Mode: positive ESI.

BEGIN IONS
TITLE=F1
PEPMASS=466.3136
413.2865 34 C23H41O6+ (loss of C3H3N)
412.2797 68
338.2516 35
337.2455 100
320.2405 20 C16H34NO5+
319.2402 76 C24H31+
295.2389 23
263.1781 17
237.1605 19 C18H21+
229.1550 38
228.1414 15
227.1383 77
225.1618 21 C17H21+
215.1739 19
215.1376 18
213.1603 28
211.1475 27 C16H19+
209.1331 57 C16H17+
203.1363 15
201.1618 24 C15H21+
199.1486 41 C15H19+
197.1310 20 C15H17+
187.1116 17 C13H15O+
185.1281 33
183.1137 15
168.1023 15 C9H14NO2+
161.1335 30
160.0788 25
159.1113 21
158.0804 52 C7H12NO3+ (piece *C(C)CCC(=O)NCC(=O)O)
157.0993 19 C12H13+
149.0956 17 C10H13O+
145.0974 29
134.1031 20
133.1022 21
93.0705 16 C7H9+
END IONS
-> [M+H]+ of C26H43NO6, probably glycocholic acid, CC(CCC(=O)NCC(=O)O)C1CCC2C3C(O)CC4CC(O)CCC4(C)C3CC(O)C12C. Class: Steroids and steroid derivatives. RT = 300 s.
Candidates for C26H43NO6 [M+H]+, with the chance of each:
- glycocholic acid, CC(CCC(=O)NCC(=O)O)C1CCC2C3C(O)CC4CC(O)CCC4(C)C3CC(O)C12C, p=86%
- other, p=14%

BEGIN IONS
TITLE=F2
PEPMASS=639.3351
525.2854 4
393.2103 4 C19H29N4O5+
349.1846 5
348.1606 5
347.1584 16 C18H23N2O5+
303.1704 4
301.1560 5
283.1729 7
265.1607 4
239.1458 5
233.1358 3
223.1488 4
223.1048 4
222.1363 3
221.1354 12
199.1249 3
199.0878 6
181.1031 4
180.1001 46 C10H14NO2+
177.1103 47
175.0957 5
168.0990 6
166.0894 8
146.0945 3
144.0750 3
134.0857 5
133.0854 100
131.0669 7
124.0804 13
117.0893 6
115.0744 3
113.0579 9
102.0660 7
101.0600 43 C5H9O2+
89.0601 35
87.0442 15 C4H7O2+
END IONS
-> Best ion formula, uncertain: C34H47N4O8+. A better scan would help confirm this. RT = 300 s

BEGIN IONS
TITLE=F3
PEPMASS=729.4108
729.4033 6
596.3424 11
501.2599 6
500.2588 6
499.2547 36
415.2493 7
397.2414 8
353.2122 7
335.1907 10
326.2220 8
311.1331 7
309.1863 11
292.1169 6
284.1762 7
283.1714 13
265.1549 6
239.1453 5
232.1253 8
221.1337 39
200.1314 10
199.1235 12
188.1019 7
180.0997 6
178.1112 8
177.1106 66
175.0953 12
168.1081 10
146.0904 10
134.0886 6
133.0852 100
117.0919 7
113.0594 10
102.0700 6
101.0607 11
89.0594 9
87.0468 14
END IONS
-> Low-mass fragments fit 146.0904 C5H12N3O2+, 117.0919 C6H13O2+, 101.0607 C5H9O2+, 89.0594 C4H9O2+. No formula scored well. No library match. RT = 302 s

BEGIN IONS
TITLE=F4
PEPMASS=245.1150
228.0738 5
202.1709 4
199.0942 5
185.0467 5
182.1032 4
171.9799 4
153.0644 4
152.0805 9
151.0737 16 C9H11O2+ (loss of C6H6O)
139.0724 7
137.0556 4
136.0506 16
133.0638 29 C9H9O+
131.0886 5
124.0465 4
121.0667 17
119.0477 16 C8H7O+
118.0395 6
111.0439 5 C6H7O2+
110.0347 4
108.0536 26
107.0492 100 C7H7O+
104.0570 8
103.0556 27
95.0527 5
94.0387 5
93.0709 4
91.0541 21 C7H7+
90.0511 4
83.0169 5
77.0419 12
END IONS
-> C15H17O3+; most likely C15H16O3 as [M+H]+. No structure assigned. RT = 304 s.
Candidates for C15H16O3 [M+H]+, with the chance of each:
- Batatasin IV, COc1cc(O)cc(CCc2ccccc2O)c1, p=7%
- COc1cc(O)cc(CCc2ccc(O)cc2)c1, p=3%
- other, p=90%

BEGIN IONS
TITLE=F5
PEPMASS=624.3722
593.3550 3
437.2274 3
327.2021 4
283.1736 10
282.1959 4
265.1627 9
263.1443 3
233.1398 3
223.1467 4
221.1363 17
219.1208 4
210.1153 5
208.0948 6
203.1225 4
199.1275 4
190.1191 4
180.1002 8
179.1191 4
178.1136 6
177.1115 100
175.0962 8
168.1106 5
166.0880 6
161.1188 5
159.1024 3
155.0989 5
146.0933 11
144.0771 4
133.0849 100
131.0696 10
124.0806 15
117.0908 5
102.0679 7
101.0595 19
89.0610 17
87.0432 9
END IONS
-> Low-mass fragments fit 87.0432 C4H7O2+. No formula scored well. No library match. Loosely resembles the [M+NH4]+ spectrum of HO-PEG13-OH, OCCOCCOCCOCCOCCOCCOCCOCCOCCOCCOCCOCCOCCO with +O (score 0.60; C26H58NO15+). RT = 305 s

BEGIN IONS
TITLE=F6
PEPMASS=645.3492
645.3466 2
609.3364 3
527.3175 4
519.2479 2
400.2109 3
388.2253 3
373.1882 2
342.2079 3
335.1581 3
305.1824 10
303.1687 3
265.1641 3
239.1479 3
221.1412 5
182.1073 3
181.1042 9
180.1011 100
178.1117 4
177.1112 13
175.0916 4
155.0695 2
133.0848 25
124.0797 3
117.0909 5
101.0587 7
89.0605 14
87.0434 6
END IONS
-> Low-mass fragments fit 89.0605 C4H9O2+, 87.0434 C4H7O2+. No formula scored well. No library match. RT = 305 s

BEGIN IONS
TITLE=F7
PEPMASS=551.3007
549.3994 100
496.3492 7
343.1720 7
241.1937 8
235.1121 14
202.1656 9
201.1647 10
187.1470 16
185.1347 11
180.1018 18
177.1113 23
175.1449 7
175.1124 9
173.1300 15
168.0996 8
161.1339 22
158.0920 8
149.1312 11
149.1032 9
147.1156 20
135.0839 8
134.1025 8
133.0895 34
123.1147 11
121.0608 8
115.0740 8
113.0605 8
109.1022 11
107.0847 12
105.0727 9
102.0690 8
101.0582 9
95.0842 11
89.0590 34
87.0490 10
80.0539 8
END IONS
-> Low-mass fragments fit 113.0605 C6H9O2+, 109.1022 C8H13+, 89.0590 C4H9O2+. Often a marker: 89.0590 (polyethylene glycol unit); isomers are possible. No formula scored well. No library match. RT = 305 s

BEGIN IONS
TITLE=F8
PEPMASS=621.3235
591.3632 5
591.2984 6
590.3054 8
589.3012 29 C33H41N4O6+ (loss of CH4O)
587.2844 4
465.2201 12
464.2189 19
462.2192 4
415.2493 7
327.1949 7 C21H27O3+
303.1674 5
301.1500 5 C12H21N4O5+
283.1744 12
265.1631 6
243.1517 5
241.1372 5 C8H21N2O6+
239.1454 5
221.1370 15
219.1219 5
210.1172 6
208.0905 5 C6H14N3O5+
199.1282 4
180.0993 10
178.1169 6
177.1118 66
175.0970 7
161.1161 5 C8H17O3+
159.1052 5
155.1026 7
133.0840 100
124.0838 11
117.0936 8
115.0741 29 C6H11O2+
113.0612 16
89.0611 19
87.0418 5
END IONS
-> C34H45N4O7+; most likely C34H44N4O7 as [M+H]+. No structure assigned. A better scan would help confirm this. RT = 308 s

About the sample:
Listed for the study as a whole: Homo sapiens, Bacteria
Mass spectrometer: Orbitrap Fusion
Preparation in this study: Fecal samples; TMT MS3 quantitative proteomics on Orbitrap Fusion; metabolomics by LC-MS/MS on Bruker Maxis qTOF.
Study design: Fecal samples from patients with ulcerative colitis of varying endoscopic severity were profiled by metabolomics and TMT metaproteomics. The design compares severity groups (UC 1 to 5) based on clinical endoscopic scores.
Project: UC Severity Multiomics MSV000082094
